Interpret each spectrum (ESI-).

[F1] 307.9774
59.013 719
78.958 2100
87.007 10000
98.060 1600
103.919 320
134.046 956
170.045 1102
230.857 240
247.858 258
By mass alone: 87.007 C3H3O3-, 59.013 C2H3O2-.

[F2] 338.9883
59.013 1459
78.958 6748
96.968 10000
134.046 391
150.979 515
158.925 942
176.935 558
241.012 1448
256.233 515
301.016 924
Ion formula probably C6H13O12P2-. The call may need more than this one scan. Estimated probability 0.63.
Chance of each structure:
1,6-di-O-phosphono-fructose, O=C(COP(=O)(O)O)C(O)C(O)C(O)COP(=O)(O)O as [M-H]-, p=0.20
Dihydroxyacetone phosphate, O=C(CO)COP(=O)(O)O as [2M-H]-, p=0.11
Fosfructose, O=P(O)(O)OCC1OC(O)(COP(=O)(O)O)C(O)C1O as [M-H]-, p=0.08
not listed, p=0.61
Peak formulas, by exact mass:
m/z 59.013 C2H3O2-
m/z 78.958 O3P-
m/z 96.968 H2O4P-
m/z 150.979 C3H4O5P- loss of C3H9O7P

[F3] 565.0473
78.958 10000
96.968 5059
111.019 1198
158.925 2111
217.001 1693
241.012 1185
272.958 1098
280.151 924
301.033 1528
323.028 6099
Likely formula C15H24N2O17P2 ([M-H]-, ion C15H23N2O17P2-). Class: Pyrimidine nucleotides. A better scan would help confirm this. Estimated probability 0.93.
Chance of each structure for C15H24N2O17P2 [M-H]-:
Uridine diphosphate glucose, O=c1nc(O)ccn1C1OC(COP(=O)(O)OP(=O)(O)OC2OC(CO)C(O)C(O)C2O)C(O)C1O, p=0.30
O=CC(O)C(O)C(O)C(CO)OP(=O)(OCC1OC(n2ccc(=O)[nH]c2=O)C(O)C1O)OP(=O)(O)O, p=0.11
O=c1ccn(C2OC(COP(=O)(O)OP(=O)(O)OC3OC(C(O)CO)C(O)C3O)C(O)C2O)c(=O)[nH]1, p=0.06
O=c1ccn(C2OC(COP(=O)(O)OP(=O)(O)OCC3(O)OC(CO)C(O)C3O)C(O)C2O)c(=O)[nH]1, p=0.05
O=c1ccn(C2OC(COP(=O)(O)OP(=O)(O)OCC3OC(O)C(O)C(O)C3O)C(O)C2O)c(=O)[nH]1, p=0.03
not listed, p=0.45
Peak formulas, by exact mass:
m/z 78.958 O3P-
m/z 96.968 H2O4P-
m/z 111.019 C4H3N2O2-
m/z 217.001 C6H6N2O5P-
m/z 323.028 C7H17O10P2-

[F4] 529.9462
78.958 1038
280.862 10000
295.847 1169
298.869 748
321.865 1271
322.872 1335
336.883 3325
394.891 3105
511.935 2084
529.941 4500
Reads as inorganic or metal-containing ion. Estimated probability 0.80.

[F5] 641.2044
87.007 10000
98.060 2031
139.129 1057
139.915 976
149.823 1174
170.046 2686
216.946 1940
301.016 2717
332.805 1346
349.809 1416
Ion formula probably C24H37N2O18-. A better scan would help confirm this. Estimated probability 0.72.
Chance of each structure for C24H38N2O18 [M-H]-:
CC(=O)NC1C(O)CC(OC(CO)C(O)C2OC(O)(C(=O)O)CC(O)C2NC(C)=O)(C(=O)O)OC1C(O)C(O)COC(C)=O, p=0.18
CC(=O)NC1C(O)CC(O)(C(=O)O)OC1C(O)C(CO)OC1(C(=O)O)CC(O)C(NC(C)=O)C(C(OC(C)=O)C(O)CO)O1, p=0.05
not listed, p=0.77
Peak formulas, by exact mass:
m/z 87.007 C3H3O3-
m/z 98.060 C5H8NO-
m/z 216.946 C2HO12-

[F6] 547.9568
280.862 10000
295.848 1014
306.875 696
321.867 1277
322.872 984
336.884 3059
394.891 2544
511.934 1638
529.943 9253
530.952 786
Reads as inorganic or metal-containing ion. Estimated probability 0.80.

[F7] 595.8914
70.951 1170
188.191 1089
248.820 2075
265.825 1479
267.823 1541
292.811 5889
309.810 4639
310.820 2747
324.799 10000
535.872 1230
Reads as inorganic or metal-containing ion. Estimated probability 0.80.

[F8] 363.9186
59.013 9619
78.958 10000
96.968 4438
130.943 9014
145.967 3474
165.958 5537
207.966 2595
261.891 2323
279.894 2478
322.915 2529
Reads as inorganic or metal-containing ion. Estimated probability 0.80.

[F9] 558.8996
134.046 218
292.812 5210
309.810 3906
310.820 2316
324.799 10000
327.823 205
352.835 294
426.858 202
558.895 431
Reads as inorganic or metal-containing ion. Estimated probability 0.80.

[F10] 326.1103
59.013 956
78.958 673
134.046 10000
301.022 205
[M+CH3COO]- of C10H13N5O4, probably Adenosine, Nc1ncnc2c1ncn2C1OC(CO)C(O)C1O. Class: Purine nucleosides. Estimated probability 0.72.
Chance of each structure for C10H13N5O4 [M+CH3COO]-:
Adenosine, Nc1ncnc2c1ncn2C1OC(CO)C(O)C1O, p=0.72
not listed, p=0.28
Peak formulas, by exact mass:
m/z 59.013 C2H3O2-

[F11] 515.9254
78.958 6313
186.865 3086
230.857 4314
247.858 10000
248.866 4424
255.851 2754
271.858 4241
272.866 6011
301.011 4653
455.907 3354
Reads as inorganic or metal-containing ion. Estimated probability 0.80.

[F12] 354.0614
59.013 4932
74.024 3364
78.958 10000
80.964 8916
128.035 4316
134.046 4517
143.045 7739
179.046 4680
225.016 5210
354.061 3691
Ion formula probably C10H16N3O9S-. Estimated probability 0.58.
Peak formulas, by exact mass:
m/z 59.013 C2H3O2-
m/z 74.024 C2H4NO2-
m/z 80.964 HO3S-
m/z 128.035 C5H6NO3-
m/z 134.046 C4H8NO4-
m/z 143.045 C5H7N2O3-
m/z 179.046 C8H7N2O3- loss of C2H9NO6S
m/z 225.016 C5H9N2O6S- loss of C5H7NO3
m/z 354.061 C10H16N3O9S- (precursor)

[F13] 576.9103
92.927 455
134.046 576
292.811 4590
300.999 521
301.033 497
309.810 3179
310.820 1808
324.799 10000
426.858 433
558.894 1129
Reads as inorganic or metal-containing ion. Estimated probability 0.80.

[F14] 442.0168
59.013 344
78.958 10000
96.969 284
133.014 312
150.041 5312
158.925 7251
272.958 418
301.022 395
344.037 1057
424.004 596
[M-H]- of C10H15N5O11P2, probably Guanosine diphosphate, Nc1nc(=O)c2ncn(C3OC(COP(=O)(O)OP(=O)(O)O)C(O)C3O)c2[nH]1. Class: Purine nucleotides. Estimated probability 0.83.
Chance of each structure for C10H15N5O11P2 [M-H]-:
Guanosine diphosphate, Nc1nc(=O)c2ncn(C3OC(COP(=O)(O)OP(=O)(O)O)C(O)C3O)c2[nH]1, p=0.83
not listed, p=0.17
Peak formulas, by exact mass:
m/z 78.958 O3P- metaphosphate
m/z 150.041 C5H4N5O-
m/z 344.037 C10H11N5O7P- loss of H3PO4
m/z 424.004 C10H12N5O10P2- loss of H2O

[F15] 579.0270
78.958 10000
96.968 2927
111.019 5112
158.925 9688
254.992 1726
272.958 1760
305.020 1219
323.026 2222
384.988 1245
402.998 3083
[M-H]- of C15H22N2O18P2; probably Uridine 5'-diphosphoglucuronic acid, O=C(O)C1OC(OP(=O)(O)OP(=O)(O)OCC2OC(n3ccc(=O)[nH]c3=O)C(O)C2O)C(O)C(O)C1O or a near isomer. Class: Pyrimidine nucleotides. Estimated probability 0.89.
Chance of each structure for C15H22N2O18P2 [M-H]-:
Uridine 5'-diphosphoglucuronic acid, O=C(O)C1OC(OP(=O)(O)OP(=O)(O)OCC2OC(n3ccc(=O)[nH]c3=O)C(O)C2O)C(O)C(O)C1O, p=0.89
not listed, p=0.11
Peak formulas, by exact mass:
m/z 78.958 O3P-
m/z 96.968 H2O4P-
m/z 111.019 C4H3N2O2-
m/z 305.020 C14H10O6P-
m/z 323.026 C9H12N2O9P-

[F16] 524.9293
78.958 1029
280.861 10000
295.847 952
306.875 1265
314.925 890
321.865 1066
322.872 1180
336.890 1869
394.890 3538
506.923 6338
Reads as inorganic or metal-containing ion. Estimated probability 0.80.

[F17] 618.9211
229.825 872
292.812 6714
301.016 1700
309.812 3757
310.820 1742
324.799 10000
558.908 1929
Reads as inorganic or metal-containing ion. Estimated probability 0.80.

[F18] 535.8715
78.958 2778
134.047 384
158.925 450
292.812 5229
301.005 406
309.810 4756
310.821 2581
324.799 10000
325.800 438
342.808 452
Reads as inorganic or metal-containing ion. Estimated probability 0.80.

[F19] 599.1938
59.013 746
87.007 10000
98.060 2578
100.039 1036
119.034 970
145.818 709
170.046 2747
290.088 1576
[M-H]- of C22H36N2O17; a weak lead is alpha-Neu5Ac-(2->8)-Neu5Ac, CC(=O)NC1C(O)CC(OC(CO)C(O)C2OC(O)(C(=O)O)CC(O)C2NC(C)=O)(C(=O)O)OC1C(O)C(O)CO or something close to it. Class: Organooxygen compounds. Estimated probability 0.52.
Chance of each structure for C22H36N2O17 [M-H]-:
alpha-Neu5Ac-(2->8)-Neu5Ac, CC(=O)NC1C(O)CC(OC(CO)C(O)C2OC(O)(C(=O)O)CC(O)C2NC(C)=O)(C(=O)O)OC1C(O)C(O)CO, p=0.30
alpha-NeuNAc-(2->9)-NeuNAc, CC(=O)NC1C(O)CC(O)(C(=O)O)OC1C(O)C(O)COC1(C(=O)O)CC(O)C(NC(C)=O)C(C(O)C(O)CO)O1, p=0.19
CC(=O)NC(C(O)CC(=O)C(=O)O)C(O)C(O)C(CO)OC1(C(=O)O)CC(O)C(NC(C)=O)C(C(O)C(O)CO)O1, p=0.06
not listed, p=0.45
Peak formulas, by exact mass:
m/z 59.013 C2H3O2-
m/z 87.007 C3H3O3-
m/z 98.060 C5H8NO-
m/z 119.034 C4H7O4-
m/z 290.088 C14H14N2O5-•

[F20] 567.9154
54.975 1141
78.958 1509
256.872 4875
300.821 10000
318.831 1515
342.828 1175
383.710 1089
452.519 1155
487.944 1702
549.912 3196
Reads as inorganic or metal-containing ion. Estimated probability 0.80.

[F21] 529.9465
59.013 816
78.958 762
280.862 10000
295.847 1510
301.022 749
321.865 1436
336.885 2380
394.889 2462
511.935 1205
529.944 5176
Reads as inorganic or metal-containing ion. Estimated probability 0.80.

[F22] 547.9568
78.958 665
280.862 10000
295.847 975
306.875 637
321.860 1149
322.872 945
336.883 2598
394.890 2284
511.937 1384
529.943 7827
Reads as inorganic or metal-containing ion. Estimated probability 0.80.

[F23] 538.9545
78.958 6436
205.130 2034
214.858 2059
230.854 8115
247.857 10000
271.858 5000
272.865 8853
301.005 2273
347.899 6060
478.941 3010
Reads as inorganic or metal-containing ion. Estimated probability 0.65.

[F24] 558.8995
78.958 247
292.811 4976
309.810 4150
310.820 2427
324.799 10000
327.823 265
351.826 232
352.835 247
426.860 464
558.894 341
Reads as inorganic or metal-containing ion. Estimated probability 0.80.

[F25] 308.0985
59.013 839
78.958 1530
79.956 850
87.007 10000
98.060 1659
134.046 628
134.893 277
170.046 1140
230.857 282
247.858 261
[M-H]- of C11H19NO9; a weak lead is N-acetylneuraminate, CC(=O)NC1C(O)CC(O)(C(=O)O)OC1C(O)C(O)CO or something close to it. Class: Organooxygen compounds. A better scan would help confirm this. Estimated probability 0.65.
Chance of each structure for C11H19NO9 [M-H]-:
N-acetylneuraminate, CC(=O)NC1C(O)CC(O)(C(=O)O)OC1C(O)C(O)CO, p=0.28
Aceneuramic acid, CC(=O)NC(C(O)CC(=O)C(=O)O)C(O)C(O)C(O)CO, p=0.23
CC(=O)NC(O)(CC(=O)C(=O)O)CC(O)C(O)C(O)CO, p=0.07
CC(=O)NC1C(O)CC2(OC1C(O)C(O)CO)OC2(O)O, p=0.07
O=CCNC(C(O)CC(=O)C(=O)O)C(O)C(O)C(O)CO, p=0.04
not listed, p=0.31
Peak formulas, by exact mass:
m/z 59.013 C2H3O2-
m/z 87.007 C3H3O3-
m/z 98.060 C5H8NO-
m/z 134.046 C4H8NO4- loss of C7H10O5
m/z 170.046 C7H8NO4- loss of C4H10O5

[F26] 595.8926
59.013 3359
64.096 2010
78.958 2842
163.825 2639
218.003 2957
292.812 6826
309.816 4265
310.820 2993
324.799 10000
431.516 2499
Reads as inorganic or metal-containing ion. Estimated probability 0.80.

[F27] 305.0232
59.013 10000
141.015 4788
Reads as salt cluster ion (C8H12O8Na3-). Estimated probability 0.97.

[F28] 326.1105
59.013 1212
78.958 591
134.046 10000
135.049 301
[M+CH3COO]- of C10H13N5O4, probably Adenosine, Nc1ncnc2c1ncn2C1OC(CO)C(O)C1O. Class: Purine nucleosides. Estimated probability 0.72.
Chance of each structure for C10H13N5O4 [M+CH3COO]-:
Adenosine, Nc1ncnc2c1ncn2C1OC(CO)C(O)C1O, p=0.72
not listed, p=0.28
Peak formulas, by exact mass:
m/z 59.013 C2H3O2-

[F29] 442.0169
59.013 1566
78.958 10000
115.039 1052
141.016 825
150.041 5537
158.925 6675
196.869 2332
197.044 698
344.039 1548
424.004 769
[M-H]- of C10H15N5O11P2, probably Guanosine diphosphate, Nc1nc(=O)c2ncn(C3OC(COP(=O)(O)OP(=O)(O)O)C(O)C3O)c2[nH]1. Class: Purine nucleotides. Estimated probability 0.81.
Chance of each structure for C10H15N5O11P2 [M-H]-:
Guanosine diphosphate, Nc1nc(=O)c2ncn(C3OC(COP(=O)(O)OP(=O)(O)O)C(O)C3O)c2[nH]1, p=0.81
not listed, p=0.19
Peak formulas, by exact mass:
m/z 59.013 C2H3O2-
m/z 78.958 O3P- metaphosphate
m/z 115.039 C5H7O3-
m/z 150.041 C5H4N5O-
m/z 424.004 C10H12N5O10P2- loss of H2O

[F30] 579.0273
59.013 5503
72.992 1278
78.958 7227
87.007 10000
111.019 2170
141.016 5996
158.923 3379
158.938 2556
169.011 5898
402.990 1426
[M-H]- of C15H22N2O18P2; a weak lead is Uridine 5'-diphosphoglucuronic acid, O=C(O)C1OC(OP(=O)(O)OP(=O)(O)OCC2OC(n3ccc(=O)[nH]c3=O)C(O)C2O)C(O)C(O)C1O or something close to it. Class: Pyrimidine nucleotides. Estimated probability 0.60.
Chance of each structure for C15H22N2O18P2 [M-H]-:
Uridine 5'-diphosphoglucuronic acid, O=C(O)C1OC(OP(=O)(O)OP(=O)(O)OCC2OC(n3ccc(=O)[nH]c3=O)C(O)C2O)C(O)C(O)C1O, p=0.60
O=CC(O)C(O)C(O)C(OP(=O)(OCC1OC(n2ccc(=O)[nH]c2=O)C(O)C1O)OP(=O)(O)O)C(=O)O, p=0.06
not listed, p=0.34
Peak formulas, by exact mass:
m/z 59.013 C2H3O2-
m/z 72.992 C2HO3-
m/z 78.958 O3P-
m/z 87.007 C3H3O3-
m/z 111.019 C4H3N2O2-
m/z 402.990 C10H12O15P- loss of C5H9N2O3P

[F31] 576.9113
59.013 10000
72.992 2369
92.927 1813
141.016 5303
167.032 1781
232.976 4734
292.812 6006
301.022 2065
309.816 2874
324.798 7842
Reads as inorganic or metal-containing ion. A better scan would help confirm this. Estimated probability 0.78.

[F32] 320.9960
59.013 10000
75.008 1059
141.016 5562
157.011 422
Reads as salt cluster ion (C6H12O10PNa2-). Estimated probability 0.96.

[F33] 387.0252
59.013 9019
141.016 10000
Reads as salt cluster ion (C10H15O10Na4-). Estimated probability 0.95.

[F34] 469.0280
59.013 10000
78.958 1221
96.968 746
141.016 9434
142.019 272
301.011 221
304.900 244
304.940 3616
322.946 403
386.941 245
Reads as salt cluster ion (C12H18O12Na5-). A better scan would help confirm this. Estimated probability 0.90.

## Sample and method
Study organism: Rattus norvegicus
Mass spectrometer: Thermo Q Exactive HF-X Orbitrap
Sample: method: negative ion mode, reversed phase HSS T3; chromatography: Reversed phase; ACQUITY UPLC HSS T3 (100 x 2.1mm,1.8um); material: Rat H9C2 cell line
Project: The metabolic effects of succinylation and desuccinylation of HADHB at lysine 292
